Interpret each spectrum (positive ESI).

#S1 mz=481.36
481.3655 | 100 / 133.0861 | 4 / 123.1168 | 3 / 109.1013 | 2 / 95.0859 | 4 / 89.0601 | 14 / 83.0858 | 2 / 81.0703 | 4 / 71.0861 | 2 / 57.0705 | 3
Fragments with one fitting formula: 123.1168 C9H15+, 109.1013 C8H13+, 95.0859 C7H11+, 89.0601 C4H9O2+, 83.0858 C6H11+, 81.0703 C6H9+, 71.0861 C5H11+, 57.0705 C4H9+. It comes off at 431 s.

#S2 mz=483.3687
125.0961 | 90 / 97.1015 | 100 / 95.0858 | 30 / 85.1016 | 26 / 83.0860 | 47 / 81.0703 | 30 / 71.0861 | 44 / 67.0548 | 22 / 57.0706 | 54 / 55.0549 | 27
Fragments with one fitting formula: 125.0961 C8H13O+, 97.1015 C7H13+, 95.0858 C7H11+, 85.1016 C6H13+, 83.0860 C6H11+, 81.0703 C6H9+, 71.0861 C5H11+, 67.0548 C5H7+, 55.0549 C4H7+. It comes off at 396 s.

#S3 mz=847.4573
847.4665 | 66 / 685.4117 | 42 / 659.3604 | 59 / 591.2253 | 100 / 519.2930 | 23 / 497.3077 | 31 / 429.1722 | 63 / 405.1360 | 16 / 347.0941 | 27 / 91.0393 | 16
Fragments with one fitting formula: 91.0393 C3H7O3+. It comes off at 397 s.

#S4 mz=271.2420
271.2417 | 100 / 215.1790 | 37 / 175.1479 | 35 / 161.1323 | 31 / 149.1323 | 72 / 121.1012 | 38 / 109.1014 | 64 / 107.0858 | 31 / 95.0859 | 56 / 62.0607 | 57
Fragments with one fitting formula: 161.1323 C12H17+, 149.1323 C11H17+, 109.1014 C8H13+, 107.0858 C8H11+, 95.0859 C7H11+, 62.0607 C2H8NO+. It comes off at 364 s.

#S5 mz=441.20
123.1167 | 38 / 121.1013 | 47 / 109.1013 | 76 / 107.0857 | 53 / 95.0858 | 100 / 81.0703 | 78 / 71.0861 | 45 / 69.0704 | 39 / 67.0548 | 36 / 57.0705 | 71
Fragments with one fitting formula: 123.1167 C9H15+, 109.1013 C8H13+, 107.0857 C8H11+, 95.0858 C7H11+, 81.0703 C6H9+, 71.0861 C5H11+, 69.0704 C5H9+, 67.0548 C5H7+, 57.0705 C4H9+. It comes off at 398 s.

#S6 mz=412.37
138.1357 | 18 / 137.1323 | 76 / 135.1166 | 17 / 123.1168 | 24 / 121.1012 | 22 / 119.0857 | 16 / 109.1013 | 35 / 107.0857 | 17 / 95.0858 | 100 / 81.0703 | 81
Fragments with one fitting formula: 137.1323 C10H17+, 123.1168 C9H15+, 119.0857 C9H11+, 109.1013 C8H13+, 107.0857 C8H11+, 95.0858 C7H11+, 81.0703 C6H9+. It comes off at 390 s.

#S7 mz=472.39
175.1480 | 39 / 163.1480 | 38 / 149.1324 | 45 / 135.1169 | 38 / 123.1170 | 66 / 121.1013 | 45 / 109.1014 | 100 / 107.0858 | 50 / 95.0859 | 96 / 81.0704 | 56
Fragments with one fitting formula: 163.1480 C12H19+, 149.1324 C11H17+, 123.1170 C9H15+, 109.1014 C8H13+, 107.0858 C8H11+, 95.0859 C7H11+, 81.0704 C6H9+. It comes off at 417 s.

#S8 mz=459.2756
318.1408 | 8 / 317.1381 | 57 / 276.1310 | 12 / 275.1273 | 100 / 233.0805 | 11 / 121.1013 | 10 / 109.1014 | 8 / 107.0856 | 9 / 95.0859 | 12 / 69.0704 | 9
Fragments with one fitting formula: 109.1014 C8H13+, 107.0856 C8H11+, 95.0859 C7H11+, 69.0704 C5H9+. It comes off at 393 s.

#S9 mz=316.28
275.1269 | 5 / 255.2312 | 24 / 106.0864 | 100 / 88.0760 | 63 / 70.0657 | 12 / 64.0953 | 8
Fragments with one fitting formula: 106.0864 C4H12NO2+, 88.0760 C4H10NO+, 70.0657 C4H8N+. It comes off at 358 s.

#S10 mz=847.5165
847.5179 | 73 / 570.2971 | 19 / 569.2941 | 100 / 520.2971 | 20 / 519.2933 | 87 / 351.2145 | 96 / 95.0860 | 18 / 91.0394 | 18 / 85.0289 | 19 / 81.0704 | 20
Fragments with one fitting formula: 95.0860 C7H11+, 91.0394 C3H7O3+, 85.0289 C4H5O2+, 81.0704 C6H9+. It comes off at 419 s.

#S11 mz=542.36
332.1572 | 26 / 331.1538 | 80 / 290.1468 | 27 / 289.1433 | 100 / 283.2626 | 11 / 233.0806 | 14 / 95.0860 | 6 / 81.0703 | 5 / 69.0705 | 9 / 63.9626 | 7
Fragments with one fitting formula: 95.0860 C7H11+, 81.0703 C6H9+, 69.0705 C5H9+. It comes off at 457 s.

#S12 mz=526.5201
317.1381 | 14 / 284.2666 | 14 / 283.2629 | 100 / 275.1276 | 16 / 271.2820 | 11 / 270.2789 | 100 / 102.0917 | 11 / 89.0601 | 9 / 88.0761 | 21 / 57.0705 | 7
Fragments with one fitting formula: 102.0917 C5H12NO+, 89.0601 C4H9O2+, 88.0761 C4H10NO+, 57.0705 C4H9+. It comes off at 456 s.

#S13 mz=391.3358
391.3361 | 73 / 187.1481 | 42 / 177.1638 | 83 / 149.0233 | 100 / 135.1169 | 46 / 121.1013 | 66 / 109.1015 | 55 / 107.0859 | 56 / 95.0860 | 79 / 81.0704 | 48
Fragments with one fitting formula: 109.1015 C8H13+, 107.0859 C8H11+, 95.0860 C7H11+, 81.0704 C6H9+. It comes off at 455 s.

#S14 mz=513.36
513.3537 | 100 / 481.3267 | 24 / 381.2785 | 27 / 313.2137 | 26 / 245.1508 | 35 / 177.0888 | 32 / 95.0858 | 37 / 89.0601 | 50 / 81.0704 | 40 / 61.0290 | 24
Fragments with one fitting formula: 95.0858 C7H11+, 89.0601 C4H9O2+, 81.0704 C6H9+, 61.0290 C2H5O2+. It comes off at 419 s.

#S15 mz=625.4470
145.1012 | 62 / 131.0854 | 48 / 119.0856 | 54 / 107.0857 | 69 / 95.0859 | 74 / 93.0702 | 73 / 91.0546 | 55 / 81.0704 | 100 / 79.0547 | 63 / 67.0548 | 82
Fragments with one fitting formula: 131.0854 C10H11+, 119.0856 C9H11+, 107.0857 C8H11+, 95.0859 C7H11+, 93.0702 C7H9+, 91.0546 C7H7+, 81.0704 C6H9+, 79.0547 C6H7+, 67.0548 C5H7+. It comes off at 392 s.

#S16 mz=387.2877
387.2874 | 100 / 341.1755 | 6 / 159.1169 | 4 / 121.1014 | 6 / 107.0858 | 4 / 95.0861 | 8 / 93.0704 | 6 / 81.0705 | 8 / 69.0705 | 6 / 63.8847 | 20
Fragments with one fitting formula: 159.1169 C12H15+, 107.0858 C8H11+, 95.0861 C7H11+, 93.0704 C7H9+, 81.0705 C6H9+, 69.0705 C5H9+. It comes off at 370 s.

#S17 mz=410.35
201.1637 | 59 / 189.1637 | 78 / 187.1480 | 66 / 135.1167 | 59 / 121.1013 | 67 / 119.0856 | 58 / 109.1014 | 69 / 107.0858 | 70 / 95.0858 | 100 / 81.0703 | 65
Ion formula C29H45O+; adduct and structure open. The selected precursor is its M+1 isotope peak. It comes off at 386 s.

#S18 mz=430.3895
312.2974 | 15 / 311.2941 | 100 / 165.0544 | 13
No confident match or formula. It comes off at 391 s.

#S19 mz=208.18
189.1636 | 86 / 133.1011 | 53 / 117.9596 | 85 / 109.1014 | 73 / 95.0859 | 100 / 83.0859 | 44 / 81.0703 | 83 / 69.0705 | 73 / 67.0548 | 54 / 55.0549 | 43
Fragments with one fitting formula: 109.1014 C8H13+, 95.0859 C7H11+, 83.0859 C6H11+, 81.0703 C6H9+, 69.0705 C5H9+, 67.0548 C5H7+. It comes off at 376 s.

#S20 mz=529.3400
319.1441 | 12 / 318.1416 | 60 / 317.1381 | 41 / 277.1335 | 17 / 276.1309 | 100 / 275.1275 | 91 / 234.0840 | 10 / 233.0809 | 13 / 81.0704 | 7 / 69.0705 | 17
Fragments with one fitting formula: 81.0704 C6H9+, 69.0705 C5H9+. It comes off at 447 s.

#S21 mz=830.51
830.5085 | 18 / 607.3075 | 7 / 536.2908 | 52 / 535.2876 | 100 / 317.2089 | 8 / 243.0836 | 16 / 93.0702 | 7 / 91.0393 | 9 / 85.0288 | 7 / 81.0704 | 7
Fragments with one fitting formula: 93.0702 C7H9+, 91.0393 C3H7O3+, 85.0288 C4H5O2+, 81.0704 C6H9+. It comes off at 410 s.

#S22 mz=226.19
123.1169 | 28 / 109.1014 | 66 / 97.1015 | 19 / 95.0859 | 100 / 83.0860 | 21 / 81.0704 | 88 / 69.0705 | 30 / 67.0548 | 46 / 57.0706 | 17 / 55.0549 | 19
Fragments with one fitting formula: 123.1169 C9H15+, 109.1014 C8H13+, 97.1015 C7H13+, 95.0859 C7H11+, 83.0860 C6H11+, 81.0704 C6H9+, 69.0705 C5H9+. It comes off at 375 s.

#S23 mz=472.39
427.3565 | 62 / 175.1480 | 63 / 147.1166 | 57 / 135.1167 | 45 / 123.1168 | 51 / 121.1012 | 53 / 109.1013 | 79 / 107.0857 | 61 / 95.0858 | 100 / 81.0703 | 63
Fragments with one fitting formula: 123.1168 C9H15+, 109.1013 C8H13+, 107.0857 C8H11+, 95.0858 C7H11+, 81.0703 C6H9+. It comes off at 382 s.

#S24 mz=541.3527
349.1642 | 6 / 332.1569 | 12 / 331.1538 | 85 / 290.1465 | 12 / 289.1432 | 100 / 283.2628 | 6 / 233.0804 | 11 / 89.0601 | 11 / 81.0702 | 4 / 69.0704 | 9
Fragments with one fitting formula: 89.0601 C4H9O2+, 69.0704 C5H9+. It comes off at 456 s.

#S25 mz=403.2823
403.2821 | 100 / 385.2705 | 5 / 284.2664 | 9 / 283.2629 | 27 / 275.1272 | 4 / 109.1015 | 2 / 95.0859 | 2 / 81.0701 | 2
Fragments with one fitting formula: 109.1015 C8H13+, 95.0859 C7H11+, 81.0701 C6H9+. It comes off at 373 s.

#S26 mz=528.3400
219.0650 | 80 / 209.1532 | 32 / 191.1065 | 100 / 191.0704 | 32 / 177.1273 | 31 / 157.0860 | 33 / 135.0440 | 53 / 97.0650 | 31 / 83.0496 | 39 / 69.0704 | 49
Ion C32H47O6+, likely [M+H]+ of C32H46O6; structure open. The selected precursor is its M+1 isotope peak. It comes off at 402 s.

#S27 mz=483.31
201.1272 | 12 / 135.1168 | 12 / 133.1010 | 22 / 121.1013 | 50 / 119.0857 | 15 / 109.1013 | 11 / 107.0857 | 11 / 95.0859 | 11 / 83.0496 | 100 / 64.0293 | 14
Fragments with one fitting formula: 119.0857 C9H11+, 109.1013 C8H13+, 107.0857 C8H11+, 95.0859 C7H11+, 83.0496 C5H7O+. It comes off at 349 s.

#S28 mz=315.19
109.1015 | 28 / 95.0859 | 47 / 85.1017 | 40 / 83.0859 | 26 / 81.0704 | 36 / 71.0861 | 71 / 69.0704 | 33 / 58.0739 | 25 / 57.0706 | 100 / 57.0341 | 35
Fragments with one fitting formula: 109.1015 C8H13+, 95.0859 C7H11+, 85.1017 C6H13+, 83.0859 C6H11+, 81.0704 C6H9+, 71.0861 C5H11+, 69.0704 C5H9+, 57.0341 C3H5O+. It comes off at 397 s.

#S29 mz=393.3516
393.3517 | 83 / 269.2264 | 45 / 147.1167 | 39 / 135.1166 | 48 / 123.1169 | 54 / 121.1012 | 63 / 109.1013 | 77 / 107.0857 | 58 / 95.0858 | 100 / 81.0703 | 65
Fragments with one fitting formula: 123.1169 C9H15+, 109.1013 C8H13+, 107.0857 C8H11+, 95.0858 C7H11+, 81.0703 C6H9+. It comes off at 390 s.

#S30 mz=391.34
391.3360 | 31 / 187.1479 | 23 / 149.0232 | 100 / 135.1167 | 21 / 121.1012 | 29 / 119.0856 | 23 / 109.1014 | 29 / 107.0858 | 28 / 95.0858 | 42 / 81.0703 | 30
Fragments with one fitting formula: 119.0856 C9H11+, 109.1014 C8H13+, 107.0858 C8H11+, 95.0858 C7H11+, 81.0703 C6H9+. It comes off at 385 s.

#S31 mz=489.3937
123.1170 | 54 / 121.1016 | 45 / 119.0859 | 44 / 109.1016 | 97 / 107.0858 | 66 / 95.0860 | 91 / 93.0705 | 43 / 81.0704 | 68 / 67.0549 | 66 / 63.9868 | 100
Fragments with one fitting formula: 123.1170 C9H15+, 119.0859 C9H11+, 109.1016 C8H13+, 107.0858 C8H11+, 95.0860 C7H11+, 93.0705 C7H9+, 81.0704 C6H9+, 67.0549 C5H7+. It comes off at 418 s.

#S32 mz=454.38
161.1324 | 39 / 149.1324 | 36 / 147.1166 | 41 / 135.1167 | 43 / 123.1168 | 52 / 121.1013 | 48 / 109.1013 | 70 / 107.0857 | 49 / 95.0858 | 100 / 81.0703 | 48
Fragments with one fitting formula: 161.1324 C12H17+, 149.1324 C11H17+, 123.1168 C9H15+, 109.1013 C8H13+, 107.0857 C8H11+, 95.0858 C7H11+, 81.0703 C6H9+. It comes off at 417 s.

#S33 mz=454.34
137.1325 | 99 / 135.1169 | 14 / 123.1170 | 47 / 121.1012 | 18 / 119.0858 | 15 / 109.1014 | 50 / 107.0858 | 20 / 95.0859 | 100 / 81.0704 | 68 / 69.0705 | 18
Tentative composition C30H45O3+. The selected precursor is its M+1 isotope peak. It comes off at 346 s.

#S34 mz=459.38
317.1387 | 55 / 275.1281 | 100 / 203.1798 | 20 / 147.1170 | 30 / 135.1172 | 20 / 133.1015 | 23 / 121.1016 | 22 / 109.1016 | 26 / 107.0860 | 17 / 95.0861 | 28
Fragments with one fitting formula: 109.1016 C8H13+, 107.0860 C8H11+, 95.0861 C7H11+. It comes off at 420 s.

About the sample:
Source: Euphorbiaceae
Mass spectrometer: Q-Exactive Plus
Preparation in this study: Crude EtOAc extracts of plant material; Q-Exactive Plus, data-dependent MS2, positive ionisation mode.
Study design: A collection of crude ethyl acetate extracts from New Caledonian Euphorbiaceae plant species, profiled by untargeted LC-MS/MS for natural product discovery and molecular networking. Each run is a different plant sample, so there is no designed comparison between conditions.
Setting: New Caledonia
Material: plant crude extract
Method: Q-Exactive Plus, ddMS2, positive mode
Extract: ethyl acetate
Title: New Caledonian Euphorbiaceae part1
